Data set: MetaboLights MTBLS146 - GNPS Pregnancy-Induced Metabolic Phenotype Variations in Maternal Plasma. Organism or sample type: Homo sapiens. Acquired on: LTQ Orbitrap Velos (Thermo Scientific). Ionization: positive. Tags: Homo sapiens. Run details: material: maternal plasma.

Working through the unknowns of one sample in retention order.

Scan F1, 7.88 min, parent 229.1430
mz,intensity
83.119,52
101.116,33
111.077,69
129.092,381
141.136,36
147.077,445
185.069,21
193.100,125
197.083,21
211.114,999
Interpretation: Ion formula probably C12H21O4+. A better scan would help confirm this. Some main peaks are unassigned, so the spectrum may be mixed.

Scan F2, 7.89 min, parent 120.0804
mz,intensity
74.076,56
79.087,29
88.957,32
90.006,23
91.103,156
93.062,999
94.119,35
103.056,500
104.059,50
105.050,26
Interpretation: Ion formula probably C8H10N+. A better scan would help confirm this. Some main peaks are unassigned, so the spectrum may be mixed.

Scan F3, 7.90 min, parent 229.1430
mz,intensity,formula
83.109,56,
111.058,67,
129.044,363,
141.160,30,
147.048,444,
193.088,115,
197.095,24,
211.131,999,C12H19O3+ loss of H2O
Interpretation: Ion formula C12H21O4+; adduct and structure open. A better scan would help confirm this.

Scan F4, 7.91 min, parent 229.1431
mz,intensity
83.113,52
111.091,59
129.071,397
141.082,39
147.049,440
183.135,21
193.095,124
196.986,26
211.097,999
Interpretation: Ion formula C12H21O4+; adduct and structure open. A better scan would help confirm this. Some main peaks are unassigned, so the spectrum may be mixed.

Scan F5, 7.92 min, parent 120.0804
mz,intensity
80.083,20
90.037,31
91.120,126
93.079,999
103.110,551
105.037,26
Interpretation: Ion formula C8H10N+; adduct and structure open. A better scan would help confirm this. Some main peaks are unassigned, so the spectrum may be mixed.

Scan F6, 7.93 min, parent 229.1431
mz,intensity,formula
83.075,53,
111.094,68,
129.056,390,
141.113,46,
147.043,466,
183.195,21,
193.083,128,
197.012,22,
211.131,999,C12H19O3+ loss of H2O
Interpretation: Ion formula probably C12H21O4+. A better scan would help confirm this.

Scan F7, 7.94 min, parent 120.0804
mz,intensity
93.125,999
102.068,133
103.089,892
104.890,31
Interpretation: Ion formula probably C8H10N+. A better scan would help confirm this. Some main peaks are unassigned, so the spectrum may be mixed.

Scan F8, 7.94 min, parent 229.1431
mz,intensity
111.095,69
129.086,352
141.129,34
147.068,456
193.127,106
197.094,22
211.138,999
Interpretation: Ion formula probably C12H21O4+. A better scan would help confirm this. Some main peaks are unassigned, so the spectrum may be mixed.

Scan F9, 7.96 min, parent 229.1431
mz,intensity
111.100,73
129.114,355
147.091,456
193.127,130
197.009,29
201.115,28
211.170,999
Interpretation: Ion formula probably C12H21O4+. A better scan would help confirm this. Some main peaks are unassigned, so the spectrum may be mixed.

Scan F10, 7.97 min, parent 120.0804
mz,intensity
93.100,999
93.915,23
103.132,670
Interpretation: Ion formula probably C8H10N+. A better scan would help confirm this. Some main peaks are unassigned, so the spectrum may be mixed.

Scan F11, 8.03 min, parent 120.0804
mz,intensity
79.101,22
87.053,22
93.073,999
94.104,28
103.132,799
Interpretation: Ion formula probably C8H10N+. A better scan would help confirm this. Some main peaks are unassigned, so the spectrum may be mixed.

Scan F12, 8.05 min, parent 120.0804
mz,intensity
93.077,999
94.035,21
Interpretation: Ion formula probably C8H10N+. A better scan would help confirm this. Some main peaks are unassigned, so the spectrum may be mixed.

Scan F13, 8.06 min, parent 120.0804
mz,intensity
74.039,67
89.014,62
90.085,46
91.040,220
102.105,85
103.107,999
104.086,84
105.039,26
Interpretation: Ion formula probably C8H10N+. A better scan would help confirm this. Some main peaks are unassigned, so the spectrum may be mixed.

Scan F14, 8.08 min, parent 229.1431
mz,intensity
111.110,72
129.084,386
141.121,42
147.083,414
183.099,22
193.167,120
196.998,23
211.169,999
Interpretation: Ion formula probably C12H21O4+. A better scan would help confirm this. Some main peaks are unassigned, so the spectrum may be mixed.

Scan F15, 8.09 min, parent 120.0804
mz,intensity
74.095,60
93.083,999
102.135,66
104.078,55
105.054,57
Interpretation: Ion formula probably C8H10N+. A better scan would help confirm this. Some main peaks are unassigned, so the spectrum may be mixed.

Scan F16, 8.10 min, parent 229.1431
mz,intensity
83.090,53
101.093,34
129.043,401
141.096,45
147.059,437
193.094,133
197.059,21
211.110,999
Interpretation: Ion formula probably C12H21O4+. A better scan would help confirm this. Some main peaks are unassigned, so the spectrum may be mixed.

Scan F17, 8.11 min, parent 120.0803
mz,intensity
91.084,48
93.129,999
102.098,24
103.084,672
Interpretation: Ion formula probably C8H10N+. A better scan would help confirm this. Some main peaks are unassigned, so the spectrum may be mixed.

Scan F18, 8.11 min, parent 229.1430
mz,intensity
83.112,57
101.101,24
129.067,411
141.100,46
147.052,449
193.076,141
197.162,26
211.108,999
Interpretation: Ion formula probably C12H21O4+. A better scan would help confirm this. Some main peaks are unassigned, so the spectrum may be mixed.

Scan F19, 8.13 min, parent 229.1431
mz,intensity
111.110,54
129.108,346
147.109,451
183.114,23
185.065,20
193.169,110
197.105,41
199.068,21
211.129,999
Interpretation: Ion formula C12H21O4+; adduct and structure open. A better scan would help confirm this.

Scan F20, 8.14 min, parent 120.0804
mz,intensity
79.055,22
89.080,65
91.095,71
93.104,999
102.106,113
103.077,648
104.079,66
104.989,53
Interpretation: Ion formula probably C8H10N+. A better scan would help confirm this. Some main peaks are unassigned, so the spectrum may be mixed.

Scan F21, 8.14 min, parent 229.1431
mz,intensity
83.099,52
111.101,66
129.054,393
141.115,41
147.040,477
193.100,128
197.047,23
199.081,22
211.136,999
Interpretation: Ion formula C12H21O4+; adduct and structure open. A better scan would help confirm this.

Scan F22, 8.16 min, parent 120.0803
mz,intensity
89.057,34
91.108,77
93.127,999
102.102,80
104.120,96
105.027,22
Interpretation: Ion formula probably C8H10N+. A better scan would help confirm this. Some main peaks are unassigned, so the spectrum may be mixed.
